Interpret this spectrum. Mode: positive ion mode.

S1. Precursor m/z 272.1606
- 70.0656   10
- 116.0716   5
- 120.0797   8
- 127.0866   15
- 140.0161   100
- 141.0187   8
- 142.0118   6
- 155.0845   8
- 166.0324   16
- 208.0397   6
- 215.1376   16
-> Tentative composition C12H22N3O4+. The call may need more than this one scan. Much of the strong signal is not assigned to this ion. Observed at 0.5 min.

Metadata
Sample origin: Homo sapiens
Acquired on: impact
Run details: material: feces; treatment: surgery (ileocolonic resection or colectomy); clinical group: ulcerative colitis
Data set: SEED Grants - IBD Fecal
Accession: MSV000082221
